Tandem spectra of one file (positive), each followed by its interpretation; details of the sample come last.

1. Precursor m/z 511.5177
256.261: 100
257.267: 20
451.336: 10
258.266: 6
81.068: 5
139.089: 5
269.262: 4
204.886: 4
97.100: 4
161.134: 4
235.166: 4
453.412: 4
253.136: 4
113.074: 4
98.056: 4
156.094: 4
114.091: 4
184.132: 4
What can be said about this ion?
The ion at 256.261 would be the monomer if this is a proton-bound dimer. Ranked ion formulas (unconfirmed): C32H67N2O2+ (score 0.10, explains 39%). Retention 498 s.

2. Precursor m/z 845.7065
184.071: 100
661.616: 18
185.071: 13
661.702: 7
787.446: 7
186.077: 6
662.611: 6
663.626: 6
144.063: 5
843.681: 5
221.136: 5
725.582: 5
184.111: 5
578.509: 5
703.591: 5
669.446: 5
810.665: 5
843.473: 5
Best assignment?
Probably PC O-40:2, C48H94NO7P, as [M+NH4]+. Retention 500 s.
Annotated peaks: m/z 578.509 C36H68NO4+ | m/z 810.665 C48H93NO6P+ (H2O + NH3 lost)

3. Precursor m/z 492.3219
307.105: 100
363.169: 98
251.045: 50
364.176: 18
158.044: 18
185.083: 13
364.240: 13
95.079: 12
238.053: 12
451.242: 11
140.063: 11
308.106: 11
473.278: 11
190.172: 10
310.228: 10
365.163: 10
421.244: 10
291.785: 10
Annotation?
Ion formula probably C30H42N3O3+. Retention 501 s.
Annotated peaks: m/z 307.105 C18H15N2O3+ (C12H27N lost) | m/z 310.228 C20H28N3+ (C10H14O3 lost) | m/z 363.169 C22H23N2O3+ (C8H19N lost) | m/z 364.240 C23H30N3O+ (C7H12O2 lost) | m/z 421.244 C26H33N2O3+ (C4H9N lost)

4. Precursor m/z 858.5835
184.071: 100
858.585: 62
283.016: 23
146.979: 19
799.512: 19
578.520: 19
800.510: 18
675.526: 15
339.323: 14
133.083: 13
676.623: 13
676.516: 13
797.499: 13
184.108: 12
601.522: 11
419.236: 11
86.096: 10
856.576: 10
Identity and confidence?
Ion formula probably C46H85NO11P+. Retention 513 s.
Annotated peaks: m/z 86.096 C5H12N+ | m/z 184.108 C6H19NO3P+ | m/z 283.016 C15H8O4P+ | m/z 339.323 C22H43O2+ | m/z 601.522 C39H69O4+ | m/z 676.623 C43H82NO4+ (C3H3O7P lost) | m/z 799.512 C43H76O11P+ (C3H9N lost) | m/z 800.510 C42H75NO11P+ (C4H10 lost) | m/z 858.585 C46H85NO11P+ (precursor)

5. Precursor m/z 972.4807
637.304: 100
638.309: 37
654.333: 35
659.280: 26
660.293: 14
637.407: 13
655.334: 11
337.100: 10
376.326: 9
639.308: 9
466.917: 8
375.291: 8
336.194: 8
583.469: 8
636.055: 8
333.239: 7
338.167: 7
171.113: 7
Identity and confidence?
Ion formula probably C47H74NO20+. Retention 521 s.
Annotated peaks: m/z 333.239 C21H33O3+ | m/z 336.194 C22H26NO2+ | m/z 583.469 C38H63O4+ | m/z 637.304 C29H49O15+ | m/z 637.407 C39H57O7+ | m/z 639.308 C25H51O18+ | m/z 654.333 C29H52NO15+ | m/z 660.293 C23H50NO20+

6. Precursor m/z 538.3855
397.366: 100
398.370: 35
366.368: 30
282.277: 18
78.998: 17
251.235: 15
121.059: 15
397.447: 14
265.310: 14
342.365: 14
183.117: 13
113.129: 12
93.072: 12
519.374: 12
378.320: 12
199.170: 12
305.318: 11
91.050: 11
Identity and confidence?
Ion formula probably C27H57NO7P+. Retention 524 s.

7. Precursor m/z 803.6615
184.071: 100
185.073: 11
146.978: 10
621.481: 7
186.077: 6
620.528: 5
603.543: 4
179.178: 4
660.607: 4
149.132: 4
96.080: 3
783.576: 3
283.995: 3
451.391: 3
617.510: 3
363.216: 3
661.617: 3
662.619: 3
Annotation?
Ion formula probably C45H92N2O7P+. Retention 528 s.
Annotated peaks: m/z 179.178 C13H23+ | m/z 603.543 C36H76O4P+ | m/z 621.481 C34H70O7P+ (C11H22N2 lost)

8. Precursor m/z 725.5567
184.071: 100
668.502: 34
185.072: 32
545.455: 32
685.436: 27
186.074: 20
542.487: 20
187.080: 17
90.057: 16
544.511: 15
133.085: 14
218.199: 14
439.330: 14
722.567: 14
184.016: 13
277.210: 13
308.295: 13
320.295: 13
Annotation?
Tentatively the lipid SM 36:3;O3 (C41H79N2O7P, [M+H-H2O]+). Retention 550 s.
Annotated peaks: m/z 184.016 C7H7NO3P+ | m/z 308.295 C20H38NO+ | m/z 320.295 C21H38NO+ | m/z 668.502 C38H71NO6P+ (C3H7N lost)

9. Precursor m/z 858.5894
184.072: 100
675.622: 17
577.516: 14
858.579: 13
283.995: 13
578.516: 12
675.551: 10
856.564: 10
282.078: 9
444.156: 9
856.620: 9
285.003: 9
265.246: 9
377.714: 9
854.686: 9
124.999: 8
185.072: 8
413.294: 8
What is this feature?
Ion formula probably C46H85NO11P+. Retention 558 s.
Annotated peaks: m/z 124.999 C2H6O4P+ | m/z 283.995 C10H7NO7P+ | m/z 577.516 C37H69O4+ | m/z 578.516 C36H68NO4+ | m/z 858.579 C46H85NO11P+ (precursor)

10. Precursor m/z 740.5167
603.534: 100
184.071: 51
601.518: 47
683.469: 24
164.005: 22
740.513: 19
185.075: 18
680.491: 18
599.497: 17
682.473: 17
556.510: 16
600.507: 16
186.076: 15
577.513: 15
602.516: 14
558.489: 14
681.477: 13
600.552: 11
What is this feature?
Ion formula probably C41H75NO8P+. This scan alone may not settle the call. Retention 569 s.
Annotated peaks: m/z 558.489 C36H64NO3+ (C5H11O5P lost) | m/z 599.497 C39H67O4+ (C2H8NO4P lost) | m/z 600.507 C35H71NO4P+ (C6H4O4 lost) | m/z 601.518 C39H69O4+ (C2H6NO4P lost) | m/z 603.534 C39H71O4+ (C2H4NO4P lost) | m/z 682.473 C38H69NO7P+ (C3H6O lost) | m/z 740.513 C41H75NO8P+ (precursor)

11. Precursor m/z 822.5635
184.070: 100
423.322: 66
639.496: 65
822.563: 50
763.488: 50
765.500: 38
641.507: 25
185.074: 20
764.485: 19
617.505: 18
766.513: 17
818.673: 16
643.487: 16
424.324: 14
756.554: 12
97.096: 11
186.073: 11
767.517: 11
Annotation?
Ion formula probably C46H81NO9P+. Retention 579 s.
Annotated peaks: m/z 617.505 C39H70O3P+ | m/z 756.554 C42H79NO8P+ (C4H2O lost) | m/z 763.488 C43H72O9P+ (C3H9N lost) | m/z 764.485 C42H71NO9P+ (C4H10 lost) | m/z 765.500 C43H74O9P+ (C3H7N lost) | m/z 767.517 C43H76O9P+ (C3H5N lost)

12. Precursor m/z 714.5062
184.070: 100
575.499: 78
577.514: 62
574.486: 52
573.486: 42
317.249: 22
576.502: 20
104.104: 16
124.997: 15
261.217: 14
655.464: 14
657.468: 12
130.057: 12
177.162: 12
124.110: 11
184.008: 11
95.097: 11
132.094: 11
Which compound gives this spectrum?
Ion formula probably C39H73NO8P+. Class: Glycerophospholipids. Retention 579 s.
Annotated peaks: m/z 317.249 C21H33O2+ | m/z 573.486 C37H65O4+ (C2H8NO4P lost) | m/z 575.499 C37H67O4+ (C2H6NO4P lost) | m/z 655.464 C37H68O7P+ (C2H5NO lost)

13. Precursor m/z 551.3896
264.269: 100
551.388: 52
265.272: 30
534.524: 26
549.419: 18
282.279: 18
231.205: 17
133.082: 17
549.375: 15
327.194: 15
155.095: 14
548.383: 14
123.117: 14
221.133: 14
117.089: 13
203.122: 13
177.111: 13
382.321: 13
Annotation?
Ion formula probably C30H56NaO7+. This spectrum alone may not be enough to confirm it. Some main peaks are unassigned, so the spectrum may be mixed. Retention 585 s.

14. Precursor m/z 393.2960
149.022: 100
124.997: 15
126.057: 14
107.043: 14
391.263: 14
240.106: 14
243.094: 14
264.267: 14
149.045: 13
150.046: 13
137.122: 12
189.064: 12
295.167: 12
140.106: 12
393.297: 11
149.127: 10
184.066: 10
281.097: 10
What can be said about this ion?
Ion formula probably C22H42NaO4+. This scan alone may not settle the call. Retention 590 s.

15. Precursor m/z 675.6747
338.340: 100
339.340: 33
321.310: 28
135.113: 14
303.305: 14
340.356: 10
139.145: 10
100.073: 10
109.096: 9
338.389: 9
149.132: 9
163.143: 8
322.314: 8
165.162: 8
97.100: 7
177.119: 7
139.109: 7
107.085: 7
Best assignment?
Ion formula probably C44H87N2O2+. This scan alone may not settle the call. Retention 597 s.
Annotated peaks: m/z 97.100 C7H13+ | m/z 107.085 C8H11+ | m/z 135.113 C5H15N2O2+ | m/z 149.132 C11H17+ | m/z 163.143 C7H19N2O2+ | m/z 165.162 C12H21+ | m/z 303.305 C22H39+ | m/z 338.340 C22H44NO+ | m/z 340.356 C22H46NO+

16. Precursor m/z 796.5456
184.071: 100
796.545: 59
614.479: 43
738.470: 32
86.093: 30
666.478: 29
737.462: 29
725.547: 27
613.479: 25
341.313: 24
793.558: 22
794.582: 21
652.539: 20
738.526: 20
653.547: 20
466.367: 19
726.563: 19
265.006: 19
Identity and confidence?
Ion formula probably C44H79NO9P+. Retention 599 s.
Annotated peaks: m/z 653.547 C43H73O4+ (CH6NO5P lost) | m/z 666.478 C38H69NO6P+ (C6H10O3 lost) | m/z 725.547 C42H78O7P+ (C2HNO2 lost) | m/z 738.470 C40H69NO9P+ (C4H10 lost) | m/z 796.545 C44H79NO9P+ (precursor)

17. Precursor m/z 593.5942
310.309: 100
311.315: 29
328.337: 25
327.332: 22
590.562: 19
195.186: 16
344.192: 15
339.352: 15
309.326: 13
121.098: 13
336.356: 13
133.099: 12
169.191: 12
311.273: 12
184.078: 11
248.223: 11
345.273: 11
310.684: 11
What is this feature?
Ion formula probably C38H77N2O2+. Some main peaks are unassigned, so the spectrum may be mixed. Retention 612 s.

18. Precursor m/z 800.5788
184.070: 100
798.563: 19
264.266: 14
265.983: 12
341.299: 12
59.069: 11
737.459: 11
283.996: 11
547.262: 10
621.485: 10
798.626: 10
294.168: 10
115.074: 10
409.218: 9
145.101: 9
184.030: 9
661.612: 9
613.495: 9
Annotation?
Ion formula probably C44H83NO9P+. Retention 612 s.

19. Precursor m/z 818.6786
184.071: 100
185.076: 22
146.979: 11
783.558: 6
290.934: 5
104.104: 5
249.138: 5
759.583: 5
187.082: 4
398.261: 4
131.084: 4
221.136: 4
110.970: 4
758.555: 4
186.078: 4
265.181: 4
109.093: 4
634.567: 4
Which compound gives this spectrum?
Ion formula probably C46H94N2O7P+. The selected precursor is its M+1 isotope peak. Retention 622 s.

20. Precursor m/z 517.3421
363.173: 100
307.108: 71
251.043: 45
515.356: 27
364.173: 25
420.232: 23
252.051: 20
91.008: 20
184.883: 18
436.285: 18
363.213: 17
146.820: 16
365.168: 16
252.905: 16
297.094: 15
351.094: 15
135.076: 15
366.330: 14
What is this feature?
The ion is C31H50O4P+. This scan alone may not settle the call. Some main peaks are unassigned, so the spectrum may be mixed. Retention 624 s.

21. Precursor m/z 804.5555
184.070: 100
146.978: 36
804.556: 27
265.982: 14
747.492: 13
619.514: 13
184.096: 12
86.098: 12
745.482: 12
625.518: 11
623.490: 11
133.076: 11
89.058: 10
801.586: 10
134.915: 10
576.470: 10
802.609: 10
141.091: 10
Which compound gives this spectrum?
Ion formula probably C46H79NO8P+. Retention 628 s.

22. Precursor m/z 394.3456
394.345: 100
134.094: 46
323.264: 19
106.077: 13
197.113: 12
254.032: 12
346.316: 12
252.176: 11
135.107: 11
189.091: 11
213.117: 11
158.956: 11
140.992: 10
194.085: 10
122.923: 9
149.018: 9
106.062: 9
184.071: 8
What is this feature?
The ion is C28H44N+. This scan alone may not settle the call. Retention 638 s.

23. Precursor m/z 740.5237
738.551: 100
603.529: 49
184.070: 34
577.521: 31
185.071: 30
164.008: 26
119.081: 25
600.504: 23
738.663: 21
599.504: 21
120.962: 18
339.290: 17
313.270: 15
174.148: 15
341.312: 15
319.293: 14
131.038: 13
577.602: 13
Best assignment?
Ion formula probably C41H75NO8P+. Retention 640 s.

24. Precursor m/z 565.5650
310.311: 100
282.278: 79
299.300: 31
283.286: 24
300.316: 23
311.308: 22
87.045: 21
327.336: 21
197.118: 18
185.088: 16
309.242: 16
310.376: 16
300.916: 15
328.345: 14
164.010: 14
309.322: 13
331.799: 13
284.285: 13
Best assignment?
Ion formula probably C36H73N2O2+. Retention 641 s.

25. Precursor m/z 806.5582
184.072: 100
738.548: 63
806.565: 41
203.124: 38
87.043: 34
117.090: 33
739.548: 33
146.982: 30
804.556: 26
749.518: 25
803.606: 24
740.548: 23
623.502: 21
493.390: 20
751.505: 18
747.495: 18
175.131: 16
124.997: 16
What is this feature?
Fragments with one fitting formula: 87.043 C4H7O2+. Retention 642 s.

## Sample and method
Species named by the depositors: Homo sapiens
Mass spectrometer: maXis
Preparation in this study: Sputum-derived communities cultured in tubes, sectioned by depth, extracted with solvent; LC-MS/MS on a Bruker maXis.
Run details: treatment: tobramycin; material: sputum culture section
Study: 3D WinCF Tubes
